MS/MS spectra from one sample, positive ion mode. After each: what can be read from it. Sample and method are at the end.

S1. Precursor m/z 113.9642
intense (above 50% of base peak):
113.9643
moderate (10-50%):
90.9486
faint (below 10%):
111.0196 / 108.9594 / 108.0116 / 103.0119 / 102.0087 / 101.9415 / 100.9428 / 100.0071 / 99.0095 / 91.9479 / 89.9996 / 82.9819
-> Reads as inorganic or metal-containing ion. Retention 888 s.

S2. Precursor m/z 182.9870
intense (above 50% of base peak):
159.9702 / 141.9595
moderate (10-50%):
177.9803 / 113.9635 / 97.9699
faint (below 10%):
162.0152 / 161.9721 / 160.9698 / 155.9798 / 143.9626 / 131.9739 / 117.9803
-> Reads as inorganic or metal-containing ion. Retention 888 s.

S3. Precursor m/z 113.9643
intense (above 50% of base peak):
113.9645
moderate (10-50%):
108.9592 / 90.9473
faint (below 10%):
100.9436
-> Reads as iron adduct ion (FeC2H4NO+). Retention 889 s.

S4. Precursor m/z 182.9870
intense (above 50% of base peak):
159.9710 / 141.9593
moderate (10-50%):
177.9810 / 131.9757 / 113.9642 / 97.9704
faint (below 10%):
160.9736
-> Reads as inorganic or metal-containing ion. Retention 889 s.

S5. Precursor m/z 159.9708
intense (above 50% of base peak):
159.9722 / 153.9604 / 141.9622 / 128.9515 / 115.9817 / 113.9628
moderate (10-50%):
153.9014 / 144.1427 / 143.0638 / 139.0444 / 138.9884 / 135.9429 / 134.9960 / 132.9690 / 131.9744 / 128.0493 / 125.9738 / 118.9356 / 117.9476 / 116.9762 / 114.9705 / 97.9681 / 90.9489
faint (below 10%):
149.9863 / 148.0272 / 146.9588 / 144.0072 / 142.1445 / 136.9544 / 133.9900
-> Reads as inorganic or metal-containing ion. Retention 889 s.

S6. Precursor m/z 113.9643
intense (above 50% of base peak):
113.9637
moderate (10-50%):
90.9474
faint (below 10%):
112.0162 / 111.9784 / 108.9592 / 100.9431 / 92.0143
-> Reads as inorganic or metal-containing ion. Retention 890 s.

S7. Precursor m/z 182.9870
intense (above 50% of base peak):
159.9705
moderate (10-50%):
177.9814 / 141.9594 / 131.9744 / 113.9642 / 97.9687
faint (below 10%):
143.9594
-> Reads as inorganic or metal-containing ion. Retention 890 s.

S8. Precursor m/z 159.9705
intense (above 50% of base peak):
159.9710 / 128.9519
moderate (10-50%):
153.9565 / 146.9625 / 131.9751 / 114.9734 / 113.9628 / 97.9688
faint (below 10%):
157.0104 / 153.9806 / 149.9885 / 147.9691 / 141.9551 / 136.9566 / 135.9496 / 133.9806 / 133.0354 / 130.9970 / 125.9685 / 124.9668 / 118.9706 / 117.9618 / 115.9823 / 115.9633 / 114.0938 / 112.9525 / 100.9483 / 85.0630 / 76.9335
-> Reads as inorganic or metal-containing ion. Retention 890 s.

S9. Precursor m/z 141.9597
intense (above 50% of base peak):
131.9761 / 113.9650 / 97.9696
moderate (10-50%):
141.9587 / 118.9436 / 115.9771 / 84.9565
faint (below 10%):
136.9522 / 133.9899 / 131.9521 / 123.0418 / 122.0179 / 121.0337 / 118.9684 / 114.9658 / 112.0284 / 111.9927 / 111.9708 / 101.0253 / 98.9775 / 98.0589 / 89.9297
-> Reads as inorganic or metal-containing ion. Retention 891 s.

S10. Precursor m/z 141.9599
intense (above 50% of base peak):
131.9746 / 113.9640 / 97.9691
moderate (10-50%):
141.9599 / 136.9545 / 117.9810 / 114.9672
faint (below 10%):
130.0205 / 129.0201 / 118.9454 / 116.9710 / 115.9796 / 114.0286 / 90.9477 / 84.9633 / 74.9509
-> Reads as inorganic or metal-containing ion. Retention 892 s.

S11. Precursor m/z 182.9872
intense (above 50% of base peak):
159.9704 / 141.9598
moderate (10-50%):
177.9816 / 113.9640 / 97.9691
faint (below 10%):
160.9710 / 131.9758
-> Reads as inorganic or metal-containing ion. Retention 892 s.

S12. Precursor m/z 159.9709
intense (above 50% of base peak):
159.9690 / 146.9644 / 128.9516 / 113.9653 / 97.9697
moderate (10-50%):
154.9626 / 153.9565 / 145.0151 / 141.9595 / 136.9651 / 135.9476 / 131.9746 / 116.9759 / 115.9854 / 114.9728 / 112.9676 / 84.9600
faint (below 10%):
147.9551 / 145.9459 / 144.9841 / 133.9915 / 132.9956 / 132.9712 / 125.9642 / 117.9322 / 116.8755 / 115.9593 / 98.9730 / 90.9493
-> Reads as inorganic or metal-containing ion. Retention 892 s.

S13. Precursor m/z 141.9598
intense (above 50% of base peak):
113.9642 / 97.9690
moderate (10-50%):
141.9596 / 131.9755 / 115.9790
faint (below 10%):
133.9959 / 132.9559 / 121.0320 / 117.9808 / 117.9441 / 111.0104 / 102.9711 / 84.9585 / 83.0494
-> Reads as inorganic or metal-containing ion. Retention 893 s.

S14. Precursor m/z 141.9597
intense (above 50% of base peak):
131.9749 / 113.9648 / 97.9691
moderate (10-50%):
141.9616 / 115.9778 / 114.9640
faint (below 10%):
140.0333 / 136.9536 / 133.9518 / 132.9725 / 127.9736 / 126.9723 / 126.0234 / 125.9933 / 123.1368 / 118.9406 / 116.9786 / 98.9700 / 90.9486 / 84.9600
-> Reads as inorganic or metal-containing ion. Retention 893 s.

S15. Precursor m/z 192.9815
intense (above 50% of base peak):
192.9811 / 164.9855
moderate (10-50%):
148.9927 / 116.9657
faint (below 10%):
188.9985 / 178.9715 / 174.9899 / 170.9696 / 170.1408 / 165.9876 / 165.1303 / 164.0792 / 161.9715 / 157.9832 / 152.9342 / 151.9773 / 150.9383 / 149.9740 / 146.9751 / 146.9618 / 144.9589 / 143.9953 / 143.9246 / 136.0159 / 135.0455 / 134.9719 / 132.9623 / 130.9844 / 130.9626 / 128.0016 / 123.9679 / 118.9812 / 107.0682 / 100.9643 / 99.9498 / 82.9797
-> Reads as inorganic or metal-containing ion. Retention 894 s.

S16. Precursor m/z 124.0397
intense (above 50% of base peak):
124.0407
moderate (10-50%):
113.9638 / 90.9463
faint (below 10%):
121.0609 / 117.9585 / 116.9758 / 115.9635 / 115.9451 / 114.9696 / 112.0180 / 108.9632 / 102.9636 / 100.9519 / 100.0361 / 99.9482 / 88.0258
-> Reads as inorganic or metal-containing ion. Retention 895 s.

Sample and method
Organism or sample type: Mus musculus
Acquired on: maXis
Preparation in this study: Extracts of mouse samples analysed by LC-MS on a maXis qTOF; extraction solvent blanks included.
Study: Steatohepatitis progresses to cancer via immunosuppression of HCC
Tags: HCC, NAFLD, NASH
